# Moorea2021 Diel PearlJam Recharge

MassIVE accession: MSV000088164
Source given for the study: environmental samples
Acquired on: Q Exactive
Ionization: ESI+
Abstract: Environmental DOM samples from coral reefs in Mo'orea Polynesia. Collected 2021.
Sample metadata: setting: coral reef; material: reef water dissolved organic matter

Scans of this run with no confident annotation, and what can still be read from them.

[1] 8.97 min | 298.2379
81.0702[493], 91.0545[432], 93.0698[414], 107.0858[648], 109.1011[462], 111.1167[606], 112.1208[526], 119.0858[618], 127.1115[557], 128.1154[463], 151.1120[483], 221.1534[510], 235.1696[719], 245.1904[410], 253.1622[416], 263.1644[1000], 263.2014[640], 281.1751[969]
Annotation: Best ion formula, uncertain: C17H32NO3+.
Peak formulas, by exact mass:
m/z 81.0702 C6H9+
m/z 91.0545 C7H7+
m/z 93.0698 C7H9+
m/z 107.0858 C8H11+
m/z 109.1011 C8H13+
m/z 111.1167 C8H15+
m/z 119.0858 C9H11+
m/z 127.1115 C8H15O+
m/z 151.1120 C10H15O+
m/z 221.1534 C14H21O2+ loss of C3H11NO
m/z 235.1696 C15H23O2+ loss of C2H9NO
m/z 245.1904 C17H25O+ loss of 2 H2O + NH3
m/z 263.2014 C17H27O2+ loss of H2O + NH3

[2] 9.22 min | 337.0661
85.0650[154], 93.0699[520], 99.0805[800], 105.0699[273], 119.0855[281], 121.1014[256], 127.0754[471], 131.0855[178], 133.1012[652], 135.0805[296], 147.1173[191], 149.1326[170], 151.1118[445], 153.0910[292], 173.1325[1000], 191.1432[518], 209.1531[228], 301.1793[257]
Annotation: By mass alone: 135.0805 C9H11O+, 133.1012 C10H13+, 131.0855 C10H11+, 127.0754 C7H11O2+, 121.1014 C9H13+, 119.0855 C9H11+, 105.0699 C8H9+, 99.0805 C6H11O+, 93.0699 C7H9+, 85.0650 C5H9O+.

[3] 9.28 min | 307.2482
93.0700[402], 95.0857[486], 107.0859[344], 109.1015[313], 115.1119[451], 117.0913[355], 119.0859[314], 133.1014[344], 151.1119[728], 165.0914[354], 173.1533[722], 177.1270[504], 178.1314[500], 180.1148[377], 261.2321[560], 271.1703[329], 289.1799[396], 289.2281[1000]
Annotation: Likely formula C16H34O5 ([M+H]+, ion C16H35O5+). A better scan would help confirm this.
Peak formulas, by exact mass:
m/z 93.0700 C7H9+
m/z 95.0857 C7H11+
m/z 107.0859 C8H11+
m/z 109.1015 C8H13+
m/z 115.1119 C7H15O+
m/z 117.0913 C6H13O2+
m/z 119.0859 C9H11+
m/z 133.1014 C10H13+
m/z 151.1119 C10H15O+
m/z 173.1533 C10H21O2+
Ranked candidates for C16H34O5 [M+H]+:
CCCCOCC(C)OCC(C)OCC(C)OCC(C)O (0.08)
2-[2-[2-(2-butoxypropoxy)propoxy]propoxy]propan-1-ol, CCCCOC(C)COC(C)COC(C)COC(C)CO (0.03)
not listed (0.89)

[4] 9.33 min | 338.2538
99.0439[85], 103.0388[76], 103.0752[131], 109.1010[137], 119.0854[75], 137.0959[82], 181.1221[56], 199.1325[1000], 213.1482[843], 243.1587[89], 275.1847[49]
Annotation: Likely formula C16H32O6 ([M+NH4]+, ion C16H36NO6+). Much of the strong signal is not assigned to this ion.

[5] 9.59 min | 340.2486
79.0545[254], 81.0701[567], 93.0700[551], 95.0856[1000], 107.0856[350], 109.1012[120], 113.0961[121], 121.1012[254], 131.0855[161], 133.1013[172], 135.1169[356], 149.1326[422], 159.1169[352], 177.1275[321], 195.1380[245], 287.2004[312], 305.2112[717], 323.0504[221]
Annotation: Likely formula C19H30O4 ([M+NH4]+, ion C19H34NO4+).
Peak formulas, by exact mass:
m/z 79.0545 C6H7+
m/z 81.0701 C6H9+
m/z 93.0700 C7H9+
m/z 95.0856 C7H11+
m/z 107.0856 C8H11+
m/z 109.1012 C8H13+
m/z 113.0961 C7H13O+
m/z 121.1012 C9H13+
m/z 131.0855 C10H11+
m/z 133.1013 C10H13+
m/z 135.1169 C10H15+
m/z 149.1326 C11H17+
m/z 159.1169 C12H15+
m/z 177.1275 C12H17O+
m/z 195.1380 C12H19O2+
m/z 287.2004 C19H27O2+ loss of 2 H2O + NH3
m/z 305.2112 C19H29O3+ loss of H2O + NH3

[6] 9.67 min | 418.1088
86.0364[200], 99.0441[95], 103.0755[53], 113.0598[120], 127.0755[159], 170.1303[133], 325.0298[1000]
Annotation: By mass alone: 127.0755 C7H11O2+, 113.0598 C6H9O2+, 103.0755 C5H11O2+, 99.0441 C5H7O2+. Formula candidates: C11H26NNaO12P+, score 0.25.

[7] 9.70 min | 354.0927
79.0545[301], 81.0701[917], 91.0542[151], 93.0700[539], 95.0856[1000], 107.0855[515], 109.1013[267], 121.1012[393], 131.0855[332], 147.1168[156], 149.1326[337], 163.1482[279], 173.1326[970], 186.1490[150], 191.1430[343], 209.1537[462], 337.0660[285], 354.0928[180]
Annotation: Precursor loses NH3 to 337.0660. By mass alone: 149.1326 C11H17+, 147.1168 C11H15+, 131.0855 C10H11+, 121.1012 C9H13+, 109.1013 C8H13+, 107.0855 C8H11+, 95.0856 C7H11+, 93.0700 C7H9+, 91.0542 C7H7+, 81.0701 C6H9+, 79.0545 C6H7+. Possible markers: 91.0542 (benzyl or tropylium). Formula candidates: C17H21ClNO3S+, score 0.43.

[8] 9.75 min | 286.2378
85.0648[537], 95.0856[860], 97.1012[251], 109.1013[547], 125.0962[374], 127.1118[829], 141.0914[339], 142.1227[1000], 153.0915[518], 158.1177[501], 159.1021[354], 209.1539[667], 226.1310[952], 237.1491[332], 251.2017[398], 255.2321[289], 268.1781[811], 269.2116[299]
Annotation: Best ion formula, uncertain: C16H32NO3+.
Peak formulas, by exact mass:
m/z 85.0648 C5H9O+
m/z 95.0856 C7H11+
m/z 97.1012 C7H13+
m/z 109.1013 C8H13+
m/z 125.0962 C8H13O+
m/z 127.1118 C8H15O+
m/z 141.0914 C8H13O2+
m/z 142.1227 C8H16NO+
m/z 153.0915 C9H13O2+
m/z 158.1177 C8H16NO2+
m/z 159.1021 C8H15O3+
m/z 209.1539 C13H21O2+ loss of C3H11NO
m/z 251.2017 C16H27O2+ loss of H2O + NH3
m/z 269.2116 C16H29O3+ loss of NH3

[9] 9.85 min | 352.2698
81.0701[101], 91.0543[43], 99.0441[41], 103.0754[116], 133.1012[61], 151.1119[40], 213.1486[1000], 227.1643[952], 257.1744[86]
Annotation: Best ion formula, uncertain: C17H38NO6+. The call may need more than this one scan. Much of the strong signal is not assigned to this ion.

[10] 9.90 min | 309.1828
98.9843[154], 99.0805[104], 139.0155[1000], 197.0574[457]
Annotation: Best ion formula, uncertain: C14H30O5P+.
Peak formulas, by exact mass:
m/z 98.9843 H4O4P+
m/z 99.0805 C6H11O+
m/z 139.0155 C3H8O4P+
m/z 197.0574 C6H14O5P+

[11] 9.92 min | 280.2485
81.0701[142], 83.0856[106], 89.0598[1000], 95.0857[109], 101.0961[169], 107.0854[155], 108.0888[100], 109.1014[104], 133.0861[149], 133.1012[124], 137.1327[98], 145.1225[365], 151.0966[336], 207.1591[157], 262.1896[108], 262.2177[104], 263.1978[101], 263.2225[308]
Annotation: Likely 1-[2-[2-(2-butoxyethoxy)ethoxy]ethoxy]butane, CCCCOCCOCCOCCOCCCC (C14H30O4, [M+NH4]+).
Peak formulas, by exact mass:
m/z 81.0701 C6H9+
m/z 83.0856 C6H11+
m/z 95.0857 C7H11+
m/z 101.0961 C6H13O+ (*CCOCCCC)
m/z 107.0854 C8H11+
m/z 109.1014 C8H13+
m/z 133.1012 C10H13+
m/z 137.1327 C10H17+
m/z 145.1225 C8H17O2+ (*CCOCCOCCCC)
m/z 151.0966 C6H15O4+
m/z 207.1591 C10H23O4+ (*OCCOCCOCCOCCCC)
m/z 263.2225 C14H31O4+ loss of NH3
Ranked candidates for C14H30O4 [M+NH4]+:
1-[2-[2-(2-butoxyethoxy)ethoxy]ethoxy]butane, CCCCOCCOCCOCCOCCCC (0.71)
CC(C)COCCOCCOCCOCC(C)C (0.04)
not listed (0.25)

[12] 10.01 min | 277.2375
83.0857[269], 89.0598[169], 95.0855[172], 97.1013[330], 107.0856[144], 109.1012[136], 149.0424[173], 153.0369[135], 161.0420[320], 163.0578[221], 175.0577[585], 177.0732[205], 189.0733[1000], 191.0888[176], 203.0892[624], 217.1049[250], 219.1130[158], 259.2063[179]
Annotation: Likely formula C15H32O4 ([M+H]+, ion C15H33O4+).

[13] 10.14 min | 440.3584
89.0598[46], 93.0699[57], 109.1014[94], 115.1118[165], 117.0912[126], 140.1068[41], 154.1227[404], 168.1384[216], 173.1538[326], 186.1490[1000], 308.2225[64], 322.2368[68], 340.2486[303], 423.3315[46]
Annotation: Composition C22H50NO7+; not identified further. A better scan would help confirm this.
Peak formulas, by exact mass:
m/z 89.0598 C4H9O2+
m/z 93.0699 C7H9+
m/z 109.1014 C8H13+
m/z 115.1118 C7H15O+
m/z 117.0912 C6H13O2+
m/z 154.1227 C9H16NO+
m/z 168.1384 C10H18NO+
m/z 173.1538 C10H21O2+
m/z 186.1490 C10H20NO2+
m/z 423.3315 C22H47O7+ loss of NH3

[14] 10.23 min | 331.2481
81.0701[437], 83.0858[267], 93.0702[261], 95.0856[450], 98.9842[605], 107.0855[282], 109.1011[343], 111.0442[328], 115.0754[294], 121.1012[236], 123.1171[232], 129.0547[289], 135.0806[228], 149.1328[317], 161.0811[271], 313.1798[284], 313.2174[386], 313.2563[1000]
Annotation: Likely formula C18H34O5 ([M+H]+, ion C18H35O5+). A better scan would help confirm this.
Peak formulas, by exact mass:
m/z 81.0701 C6H9+
m/z 83.0858 C6H11+
m/z 93.0702 C7H9+
m/z 95.0856 C7H11+
m/z 107.0855 C8H11+
m/z 109.1011 C8H13+
m/z 111.0442 C6H7O2+
m/z 115.0754 C6H11O2+
m/z 121.1012 C9H13+
m/z 123.1171 C9H15+
m/z 129.0547 C6H9O3+
m/z 135.0806 C9H11O+
m/z 149.1328 C11H17+
m/z 161.0811 C7H13O4+

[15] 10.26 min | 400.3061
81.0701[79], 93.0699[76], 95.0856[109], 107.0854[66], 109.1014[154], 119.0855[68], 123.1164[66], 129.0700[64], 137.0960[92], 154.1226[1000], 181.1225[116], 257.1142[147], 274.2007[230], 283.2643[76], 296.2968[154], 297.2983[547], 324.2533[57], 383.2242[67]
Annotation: Best ion formula, uncertain: C22H42NO5+. This ion alone may not settle the call.
Peak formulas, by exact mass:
m/z 81.0701 C6H9+
m/z 93.0699 C7H9+
m/z 95.0856 C7H11+
m/z 107.0854 C8H11+
m/z 109.1014 C8H13+
m/z 119.0855 C9H11+
m/z 123.1164 C9H15+
m/z 129.0700 C10H9+
m/z 137.0960 C9H13O+
m/z 154.1226 C9H16NO+
m/z 181.1225 C11H17O2+
m/z 274.2007 C14H28NO4+
m/z 283.2643 C18H35O2+
m/z 324.2533 C19H34NO3+ loss of C3H8O2

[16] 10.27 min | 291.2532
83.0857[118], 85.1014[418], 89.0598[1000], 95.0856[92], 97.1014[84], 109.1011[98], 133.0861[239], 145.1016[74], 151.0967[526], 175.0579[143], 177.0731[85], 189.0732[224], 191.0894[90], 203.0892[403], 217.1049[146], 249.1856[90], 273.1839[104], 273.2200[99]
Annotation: Tentatively 2-[2-(2-decoxyethoxy)ethoxy]ethanol, CCCCCCCCCCOCCOCCOCCO or a related isomer (C16H34O4, [M+H]+).
Peak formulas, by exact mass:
m/z 83.0857 C6H11+
m/z 85.1014 C6H13+
m/z 95.0856 C7H11+
m/z 97.1014 C7H13+
m/z 109.1011 C8H13+
m/z 151.0967 C6H15O4+
Ranked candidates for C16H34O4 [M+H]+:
2-[2-(2-decoxyethoxy)ethoxy]ethanol, CCCCCCCCCCOCCOCCOCCO (0.52)
2-[2-[2-(8-methylnonoxy)ethoxy]ethoxy]ethanol, CC(C)CCCCCCCOCCOCCOCCO (0.07)
2-[2-[2-(3-methylnonoxy)ethoxy]ethoxy]ethanol, CCCCCCC(C)CCOCCOCCOCCO (0.03)
2-[2-[2-(7-methylnonoxy)ethoxy]ethoxy]ethanol, CCC(C)CCCCCCOCCOCCOCCO (0.03)
not listed (0.35)

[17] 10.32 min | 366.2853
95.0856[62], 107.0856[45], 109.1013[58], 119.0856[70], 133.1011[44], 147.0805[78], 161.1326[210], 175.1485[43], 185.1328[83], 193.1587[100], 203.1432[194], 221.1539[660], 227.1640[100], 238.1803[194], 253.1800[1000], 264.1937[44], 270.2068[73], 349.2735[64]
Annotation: Best ion formula, uncertain: C18H40NO6+. This ion alone may not settle the call.
Peak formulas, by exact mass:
m/z 95.0856 C7H11+
m/z 107.0856 C8H11+
m/z 109.1013 C8H13+
m/z 119.0856 C9H11+
m/z 133.1011 C10H13+
m/z 147.0805 C10H11O+
m/z 161.1326 C12H17+
m/z 175.1485 C13H19+
m/z 185.1328 C14H17+
m/z 193.1587 C13H21O+
m/z 253.1800 C15H25O3+
m/z 270.2068 C15H28NO3+ loss of C3H12O3

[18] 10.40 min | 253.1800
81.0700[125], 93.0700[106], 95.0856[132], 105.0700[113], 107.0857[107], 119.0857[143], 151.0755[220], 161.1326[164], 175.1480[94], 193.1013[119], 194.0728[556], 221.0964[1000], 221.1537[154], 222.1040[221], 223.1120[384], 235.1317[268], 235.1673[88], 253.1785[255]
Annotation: Best ion formula, uncertain: C15H25O3+.

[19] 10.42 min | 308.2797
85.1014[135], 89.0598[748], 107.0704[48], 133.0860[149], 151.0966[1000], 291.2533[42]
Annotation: Tentatively 2-[2-(2-decoxyethoxy)ethoxy]ethanol, CCCCCCCCCCOCCOCCOCCO or a related isomer (C16H34O4, [M+NH4]+).
Peak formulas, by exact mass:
m/z 85.1014 C6H13+
m/z 107.0704 C4H11O3+
m/z 151.0966 C6H15O4+
m/z 291.2533 C16H35O4+ loss of NH3
Ranked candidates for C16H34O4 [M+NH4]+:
2-[2-(2-decoxyethoxy)ethoxy]ethanol, CCCCCCCCCCOCCOCCOCCO (0.56)
2-[2-[2-(8-methylnonoxy)ethoxy]ethoxy]ethanol, CC(C)CCCCCCCOCCOCCOCCO (0.11)
not listed (0.33)

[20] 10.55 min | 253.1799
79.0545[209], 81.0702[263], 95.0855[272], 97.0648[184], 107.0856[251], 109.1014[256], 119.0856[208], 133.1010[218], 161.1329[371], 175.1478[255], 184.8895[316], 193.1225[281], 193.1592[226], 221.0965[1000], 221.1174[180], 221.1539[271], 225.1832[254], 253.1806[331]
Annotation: Composition C15H25O3+; not identified further.
Peak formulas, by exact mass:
m/z 79.0545 C6H7+
m/z 81.0702 C6H9+
m/z 95.0855 C7H11+
m/z 97.0648 C6H9O+
m/z 107.0856 C8H11+
m/z 109.1014 C8H13+
m/z 119.0856 C9H11+
m/z 133.1010 C10H13+
m/z 161.1329 C12H17+ loss of C3H8O3
m/z 175.1478 C13H19+ loss of C2H6O3
m/z 193.1225 C12H17O2+ loss of C3H8O
m/z 193.1592 C13H21O+ loss of C2H4O2
m/z 221.1539 C14H21O2+ loss of CH4O
m/z 253.1806 C15H25O3+ (precursor)

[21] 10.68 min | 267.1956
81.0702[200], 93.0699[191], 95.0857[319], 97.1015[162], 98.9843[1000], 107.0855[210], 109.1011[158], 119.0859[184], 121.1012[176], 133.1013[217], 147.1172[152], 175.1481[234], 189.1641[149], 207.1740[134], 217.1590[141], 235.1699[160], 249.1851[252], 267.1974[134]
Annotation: Composition C16H27O3+; not identified further.
Peak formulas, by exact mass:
m/z 81.0702 C6H9+
m/z 93.0699 C7H9+
m/z 95.0857 C7H11+
m/z 97.1015 C7H13+
m/z 107.0855 C8H11+
m/z 109.1011 C8H13+
m/z 119.0859 C9H11+
m/z 121.1012 C9H13+
m/z 133.1013 C10H13+
m/z 147.1172 C11H15+
m/z 175.1481 C13H19+ loss of C3H8O3
m/z 189.1641 C14H21+ loss of C2H6O3
m/z 207.1740 C14H23O+ loss of C2H4O2
m/z 217.1590 C15H21O+ loss of CH6O2
m/z 235.1699 C15H23O2+ loss of CH4O
m/z 249.1851 C16H25O2+ loss of H2O
m/z 267.1974 C16H27O3+ (precursor)

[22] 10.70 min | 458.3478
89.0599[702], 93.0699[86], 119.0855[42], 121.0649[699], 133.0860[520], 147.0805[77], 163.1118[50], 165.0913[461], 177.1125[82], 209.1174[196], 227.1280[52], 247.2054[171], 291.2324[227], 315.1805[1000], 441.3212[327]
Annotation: Tentatively CCCCCCCCCc1ccc(OCCOCCOCCOCCOCCO)cc1 or a related isomer (C25H44O6, [M+NH4]+).
Peak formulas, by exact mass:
m/z 93.0699 C7H9+
m/z 119.0855 C9H11+
m/z 121.0649 C8H9O+
m/z 147.0805 C10H11O+
m/z 163.1118 C11H15O+
m/z 165.0913 C10H13O2+
m/z 209.1174 C12H17O3+
m/z 227.1280 C12H19O4+
m/z 247.2054 C17H27O+
m/z 315.1805 C16H27O6+
m/z 441.3212 C25H45O6+ loss of NH3
Ranked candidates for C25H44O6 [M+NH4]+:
CCCCCCC(C)(C)c1ccc(OCCOCCOCCOCCOCCO)cc1 (0.28)
CCCCCCCCCc1ccc(OCCOCCOCCOCCOCCO)cc1 (0.14)
not listed (0.58)

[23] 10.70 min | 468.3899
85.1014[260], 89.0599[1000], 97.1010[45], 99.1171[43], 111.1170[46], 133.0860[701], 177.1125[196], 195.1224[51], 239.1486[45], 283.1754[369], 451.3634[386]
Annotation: Likely formula C24H50O7 ([M+NH4]+, ion C24H54NO7+).
Peak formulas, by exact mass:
m/z 85.1014 C6H13+
m/z 97.1010 C7H13+
m/z 99.1171 C7H15+
m/z 111.1170 C8H15+
m/z 195.1224 C8H19O5+
m/z 239.1486 C10H23O6+
m/z 283.1754 C12H27O7+
m/z 451.3634 C24H51O7+ loss of NH3
Ranked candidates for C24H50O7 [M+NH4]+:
Hexaethylene glycol monododecyl ether, CCCCCCCCCCCCOCCOCCOCCOCCOCCOCCO (0.38)
CCCCCCCCCCC(C)OCCOCCOCCOCCOCCOCCO (in silico) (0.05)
not listed (0.57)

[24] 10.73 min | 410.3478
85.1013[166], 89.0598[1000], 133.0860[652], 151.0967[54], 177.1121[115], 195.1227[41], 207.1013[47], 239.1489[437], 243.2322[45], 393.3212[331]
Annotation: Tentatively 2-[2-[2-[2-(2-undecoxyethoxy)ethoxy]ethoxy]ethoxy]ethanol, CCCCCCCCCCCOCCOCCOCCOCCOCCO or a related isomer (C21H44O6, [M+NH4]+).
Peak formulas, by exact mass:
m/z 85.1013 C6H13+
m/z 151.0967 C6H15O4+
m/z 195.1227 C8H19O5+
m/z 239.1489 C10H23O6+
m/z 393.3212 C21H45O6+ loss of NH3
Ranked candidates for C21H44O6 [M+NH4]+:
2-[2-[2-[2-(2-undecoxyethoxy)ethoxy]ethoxy]ethoxy]ethanol, CCCCCCCCCCCOCCOCCOCCOCCOCCO (0.66)
CC(C)CCCCCCCCOCCOCCOCCOCCOCCO (0.05)
not listed (0.29)

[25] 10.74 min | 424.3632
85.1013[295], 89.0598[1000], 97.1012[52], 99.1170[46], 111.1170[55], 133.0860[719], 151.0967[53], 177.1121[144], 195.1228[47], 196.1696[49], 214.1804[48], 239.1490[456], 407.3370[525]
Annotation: [M+NH4]+ of C22H46O6; probably Laureth-5, CCCCCCCCCCCCOCCOCCOCCOCCOCCO or a near isomer.
Peak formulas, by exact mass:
m/z 85.1013 C6H13+
m/z 97.1012 C7H13+
m/z 99.1170 C7H15+
m/z 111.1170 C8H15+
m/z 151.0967 C6H15O4+
m/z 195.1228 C8H19O5+
m/z 196.1696 C12H22NO+
m/z 214.1804 C12H24NO2+
m/z 239.1490 C10H23O6+
m/z 407.3370 C22H47O6+ loss of NH3
Ranked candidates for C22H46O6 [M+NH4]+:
Laureth-5, CCCCCCCCCCCCOCCOCCOCCOCCOCCO (0.81)
not listed (0.19)
